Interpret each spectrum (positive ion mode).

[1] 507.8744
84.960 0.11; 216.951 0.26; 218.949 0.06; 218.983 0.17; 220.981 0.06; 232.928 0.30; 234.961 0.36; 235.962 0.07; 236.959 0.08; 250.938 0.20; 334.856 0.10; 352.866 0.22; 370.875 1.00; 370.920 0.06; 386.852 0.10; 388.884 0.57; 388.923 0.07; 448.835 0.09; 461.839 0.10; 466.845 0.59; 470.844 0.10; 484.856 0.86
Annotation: Likely inorganic or metal-containing ion. RT = 108 s

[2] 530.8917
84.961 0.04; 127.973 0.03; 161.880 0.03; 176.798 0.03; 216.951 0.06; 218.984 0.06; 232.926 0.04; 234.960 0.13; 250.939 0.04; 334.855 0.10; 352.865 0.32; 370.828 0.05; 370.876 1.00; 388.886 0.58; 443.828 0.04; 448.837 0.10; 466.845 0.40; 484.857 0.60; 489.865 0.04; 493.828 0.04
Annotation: Likely inorganic or metal-containing ion. RT = 108 s

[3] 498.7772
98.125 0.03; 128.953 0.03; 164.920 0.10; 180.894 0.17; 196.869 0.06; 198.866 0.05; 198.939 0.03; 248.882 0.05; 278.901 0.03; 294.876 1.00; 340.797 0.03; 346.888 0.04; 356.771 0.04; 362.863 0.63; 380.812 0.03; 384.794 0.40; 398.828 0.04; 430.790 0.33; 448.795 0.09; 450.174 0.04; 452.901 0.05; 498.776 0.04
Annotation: Likely inorganic or metal-containing ion. RT = 109 s

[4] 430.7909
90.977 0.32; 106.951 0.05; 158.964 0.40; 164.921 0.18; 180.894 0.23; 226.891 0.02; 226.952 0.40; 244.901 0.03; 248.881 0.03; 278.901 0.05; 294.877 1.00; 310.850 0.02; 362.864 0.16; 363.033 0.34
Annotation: Likely inorganic or metal-containing ion. RT = 109 s

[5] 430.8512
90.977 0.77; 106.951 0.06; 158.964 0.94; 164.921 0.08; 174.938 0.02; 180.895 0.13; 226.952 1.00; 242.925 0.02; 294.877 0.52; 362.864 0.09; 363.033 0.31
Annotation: Likely inorganic or metal-containing ion. RT = 110 s

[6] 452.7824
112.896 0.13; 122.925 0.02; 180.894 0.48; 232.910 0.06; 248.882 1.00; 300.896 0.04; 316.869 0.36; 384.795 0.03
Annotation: Likely inorganic or metal-containing ion. RT = 110 s

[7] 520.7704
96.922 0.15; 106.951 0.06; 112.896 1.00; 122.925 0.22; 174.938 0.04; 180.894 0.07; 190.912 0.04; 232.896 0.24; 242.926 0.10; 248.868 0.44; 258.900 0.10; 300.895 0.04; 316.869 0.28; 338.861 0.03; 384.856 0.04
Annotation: Likely inorganic or metal-containing ion. RT = 110 s

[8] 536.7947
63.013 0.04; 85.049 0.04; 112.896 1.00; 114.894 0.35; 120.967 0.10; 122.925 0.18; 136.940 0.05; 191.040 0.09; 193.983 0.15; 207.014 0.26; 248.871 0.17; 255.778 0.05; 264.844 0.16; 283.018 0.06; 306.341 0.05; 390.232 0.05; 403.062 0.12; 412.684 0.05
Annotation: Likely inorganic or metal-containing ion. RT = 111 s

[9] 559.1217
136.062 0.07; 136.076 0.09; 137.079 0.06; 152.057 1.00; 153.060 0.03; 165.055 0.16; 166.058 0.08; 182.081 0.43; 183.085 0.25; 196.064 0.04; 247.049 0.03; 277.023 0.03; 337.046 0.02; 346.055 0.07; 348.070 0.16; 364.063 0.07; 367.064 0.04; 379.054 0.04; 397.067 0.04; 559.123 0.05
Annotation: Ion formula probably C25H28KO12+. Another ion of the same compound would help confirm this. Some main peaks are unassigned, so the spectrum may be mixed. RT = 116 s

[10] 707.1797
139.039 0.03; 141.109 0.03; 203.034 0.08 (C11H7O4+); 251.070 0.04 (C16H11O3+); 269.081 0.09 (C16H13O4+); 295.060 1.00 (C17H11O5+); 309.704 0.03; 313.071 0.20 (C17H13O6+); 323.055 0.17 (C18H11O6+); 341.066 0.03; 365.106 0.17; 429.070 0.04; 515.118 0.03; 704.209 0.03
Annotation: Tentatively O=C(OC1CC(O)(C(=O)O)CC(O)C1O)C1=Cc2cc(O)c(O)cc2C(c2ccc(O)c(O)c2)C1C(=O)OC1CC(O)(C(=O)O)CC(O)C1O or a related isomer (C32H34O18, [M+H]+). Class: Aryltetralin lignans. RT = 119 s.
Possible structures for C32H34O18 [M+H]+ (probability): O=C(OC1CC(O)(C(=O)O)CC(O)C1O)C1=Cc2cc(O)c(O)cc2C(c2ccc(O)c(O)c2)C1C(=O)OC1CC(O)(C(=O)O)CC(O)C1O: 0.30 | O=C(C=Cc1cc(O)c2c(c1)C(c1ccc(O)c(O)c1)C(C(=O)OC1CC(O)(C(=O)O)CC(O)C1O)O2)OC1CC(O)(C(=O)O)CC(O)C1O: 0.04 | O=C(C=Cc1ccc(O)c2c1C(C(=O)OC1CC(O)(C(=O)O)CC(O)C1O)C(c1ccc(O)c(O)c1)O2)OC1CC(O)(C(=O)O)CC(O)C1O: 0.04 | O=C(C=Cc1cc(O)c2c(c1)C(C(=O)OC1CC(O)(C(=O)O)CC(O)C1O)C(c1ccc(O)c(O)c1)O2)OC1CC(O)(C(=O)O)CC(O)C1O: 0.03 | none of these: 0.59

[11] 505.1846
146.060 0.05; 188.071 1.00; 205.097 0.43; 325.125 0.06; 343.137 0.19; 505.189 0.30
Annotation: Ion formula probably C21H31N2O12+. What was isolated is the M+2 isotope of that ion. RT = 199 s

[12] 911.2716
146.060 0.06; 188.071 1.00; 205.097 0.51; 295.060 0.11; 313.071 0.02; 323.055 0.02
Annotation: Ion formula probably C39H50NaO23+. What was isolated is the M+2 isotope of that ion. RT = 199 s

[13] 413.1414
120.066 0.09 (C4H10NO3+); 136.062 0.35 (C5H6N5+); 162.041 0.38 (C6H4N5O+); 281.099 1.00 (C10H13N6O4+); 413.137 0.02
Annotation: Tentatively N6-Threonylcarbamoyladenosine, CC(O)C(NC(=O)Nc1ncnc2c1ncn2C1OC(CO)C(O)C1O)C(=O)O (C15H20N6O8, [M+H]+). RT = 200 s.
Possible structures for C15H20N6O8 [M+H]+ (probability): N6-Threonylcarbamoyladenosine, CC(O)C(NC(=O)Nc1ncnc2c1ncn2C1OC(CO)C(O)C1O)C(=O)O: 0.68 | none of these: 0.32

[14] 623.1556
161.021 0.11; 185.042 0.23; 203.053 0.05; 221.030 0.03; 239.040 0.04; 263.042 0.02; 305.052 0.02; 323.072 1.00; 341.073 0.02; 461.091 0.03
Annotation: The ion is C26H32NaO16+. RT = 211 s

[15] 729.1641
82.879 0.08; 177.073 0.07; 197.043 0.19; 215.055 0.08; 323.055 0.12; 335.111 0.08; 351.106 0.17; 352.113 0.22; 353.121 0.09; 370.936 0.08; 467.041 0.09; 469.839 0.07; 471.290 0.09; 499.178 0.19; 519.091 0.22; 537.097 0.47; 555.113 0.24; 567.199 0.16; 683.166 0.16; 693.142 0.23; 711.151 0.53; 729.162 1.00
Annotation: Ion C32H34NaO18+, likely [M+Na]+ of C32H34O18; structure open. RT = 245 s

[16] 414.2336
57.034 0.06 (C3H5O+); 61.029 0.10 (C2H5O2+); 69.034 0.11 (C4H5O+); 73.029 0.52 (C3H5O2+); 85.029 0.78 (C4H5O2+); 91.039 0.06 (C3H7O3+); 97.029 0.48 (C5H5O2+); 99.045 0.03; 103.039 0.02; 109.029 0.05 (C6H5O2+); 115.039 0.34 (C5H7O3+); 127.039 0.39 (C6H7O3+); 133.050 0.61 (C5H9O4+); 145.050 1.00 (C6H9O4+); 150.076 0.05 (C5H12NO4+); 163.060 0.34 (C6H11O5+); 217.069 0.02; 223.060 0.08 (C11H11O5+); 241.070 0.11; 259.081 0.11; 265.164 0.04 (C12H25O6+); 295.103 0.04
Annotation: Tentatively hexyl 6-O-pentopyranosylhexopyranoside, CCCCCCOC1OC(COC2OCC(O)C(O)C2O)C(O)C(O)C1O or a related isomer (C17H32O10, [M+NH4]+). RT = 266 s.
Possible structures for C17H32O10 [M+NH4]+ (probability): hexyl 6-O-pentopyranosylhexopyranoside, CCCCCCOC1OC(COC2OCC(O)C(O)C2O)C(O)C(O)C1O: 0.42 | 1-Hexanol arabinosylglucoside, CCCCCCOC1OC(COC2OC(CO)C(O)C2O)C(O)C(O)C1O: 0.09 | none of these: 0.49

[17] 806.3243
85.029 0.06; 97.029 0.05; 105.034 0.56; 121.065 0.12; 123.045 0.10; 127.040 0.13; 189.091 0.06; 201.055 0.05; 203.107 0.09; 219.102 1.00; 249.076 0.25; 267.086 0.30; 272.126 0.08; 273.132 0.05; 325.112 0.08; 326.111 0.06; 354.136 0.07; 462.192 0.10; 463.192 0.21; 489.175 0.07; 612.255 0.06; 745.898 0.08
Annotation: Small ions: 127.040 C6H7O3+, 123.045 C7H7O2+, 121.065 C8H9O+. RT = 287 s

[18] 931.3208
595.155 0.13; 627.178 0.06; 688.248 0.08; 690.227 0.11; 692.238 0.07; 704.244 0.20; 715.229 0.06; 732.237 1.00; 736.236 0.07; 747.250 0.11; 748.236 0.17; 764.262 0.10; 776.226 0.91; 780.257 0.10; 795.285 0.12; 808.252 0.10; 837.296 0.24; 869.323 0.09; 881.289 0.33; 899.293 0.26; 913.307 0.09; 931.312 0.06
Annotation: Ion formula probably C43H56NaO21+. Another ion of the same compound would help confirm this. RT = 313 s

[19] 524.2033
138.092 0.21 (C8H12NO+); 166.086 1.00 (C9H12NO2+); 217.159 0.03; 283.108 0.05 (C16H15N2O3+); 295.106 0.04; 299.104 0.05 (C16H15N2O4+); 311.102 0.04 (C17H15N2O4+); 327.098 0.20 (C17H15N2O5+); 327.132 0.04; 339.098 0.26 (C18H15N2O5+); 341.113 0.05 (C18H17N2O5+); 353.114 0.06 (C19H17N2O5+); 359.124 0.24 (C18H19N2O6+); 371.124 0.27 (C19H19N2O6+); 377.190 0.07; 418.176 0.07 (C24H24N3O4+); 446.175 0.14; 464.182 0.31 (C25H26N3O6+ (loss of C2H4O2)); 474.168 0.04; 492.176 0.30 (C26H26N3O7+ (loss of CH4O)); 506.191 0.07 (C27H28N3O7+ (loss of H2O)); 524.203 0.09 (precursor)
Annotation: Ion C27H30N3O8+, likely [M+H]+ of C27H29N3O8; structure open. RT = 317 s

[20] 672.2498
93.070 0.08 (C7H9+); 99.045 0.09 (C5H7O2+); 107.086 0.08 (C8H11+); 121.065 0.19 (C8H9O+); 127.039 0.07 (C6H7O3+); 135.081 0.17 (C9H11O+); 157.102 0.08 (C12H13+); 173.097 0.09 (C12H13O+); 175.112 0.11 (C12H15O+); 189.127 0.24 (C13H17O+); 199.112 0.13 (C14H15O+); 207.138 0.11 (C13H19O2+); 217.123 0.81 (C14H17O2+); 235.133 1.00 (C14H19O3+); 253.144 0.21 (C14H21O4+); 259.133 0.10 (C16H19O3+); 277.143 0.07 (C16H21O4+); 343.154 0.13 (C20H23O5+); 361.165 0.16 (C20H25O6+); 379.174 0.22; 447.164 0.09; 483.184 0.11
Annotation: Ion C30H42NO16+, likely [M+NH4]+ of C30H38O16; structure open. RT = 339 s

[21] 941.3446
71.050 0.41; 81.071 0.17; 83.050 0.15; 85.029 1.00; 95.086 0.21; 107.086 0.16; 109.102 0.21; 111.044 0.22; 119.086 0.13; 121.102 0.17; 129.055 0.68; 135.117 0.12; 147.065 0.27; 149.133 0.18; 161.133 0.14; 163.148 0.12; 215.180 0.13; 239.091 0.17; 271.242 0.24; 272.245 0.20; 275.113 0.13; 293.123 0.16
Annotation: Small ions: 163.148 C12H19+, 161.133 C12H17+, 149.133 C11H17+, 147.065 C6H11O4+, 135.117 C10H15+, 129.055 C6H9O3+, 121.102 C9H13+, 119.086 C9H11+, 111.044 C6H7O2+, 109.102 C8H13+, 107.086 C8H11+, 95.086 C7H11+, 85.029 C4H5O2+, 83.050 C5H7O+. RT = 344 s

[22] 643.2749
166.086 0.26 (C9H12NO2+); 201.055 0.20 (C12H9O3+); 204.066 0.55 (C11H10NO3+); 269.128 0.25 (C16H17N2O2+); 287.139 0.23 (C16H19N2O3+); 297.124 0.20 (C17H17N2O3+); 323.103 0.18 (C18H15N2O4+); 325.117 0.56; 337.118 0.45 (C19H17N2O4+); 446.171 0.30 (C25H24N3O5+); 447.180 0.20; 448.187 0.37 (C25H26N3O5+); 458.171 1.00 (C26H24N3O5+); 460.185 0.25 (C23H28N2O8+•); 462.191 0.25 (C27H28NO6+); 488.181 0.54 (C27H26N3O6+); 490.198 0.28 (C27H28N3O6+); 502.198 0.18 (C28H28N3O6+); 520.208 0.27 (C28H30N3O7+); 569.237 0.18; 593.241 0.17 (C34H33N4O6+ (loss of CH6O2)); 611.250 0.81 (C34H35N4O7+ (loss of CH4O))
Annotation: [M+H]+ of C35H38N4O8; probably Ep-PxB-6, C=CC1=C(C)C(=Cc2[nH]c(C3c4[nH]c(Cc5[nH]c(C=O)c(C)c5CCO)c(C)c4C(=O)C3C(=O)OC)c(CCC(=O)O)c2C)NC1=O or a near isomer. Class: Tetrapyrroles and derivatives. RT = 351 s.
Possible structures for C35H38N4O8 [M+H]+ (probability): Ep-PxB-6, C=CC1=C(C)C(=Cc2[nH]c(C3c4[nH]c(Cc5[nH]c(C=O)c(C)c5CCO)c(C)c4C(=O)C3C(=O)OC)c(CCC(=O)O)c2C)NC1=O: 0.32 | none of these: 0.68

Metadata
Species named by the depositors: Viridiplantae
MS platform: Orbitrap Fusion
Study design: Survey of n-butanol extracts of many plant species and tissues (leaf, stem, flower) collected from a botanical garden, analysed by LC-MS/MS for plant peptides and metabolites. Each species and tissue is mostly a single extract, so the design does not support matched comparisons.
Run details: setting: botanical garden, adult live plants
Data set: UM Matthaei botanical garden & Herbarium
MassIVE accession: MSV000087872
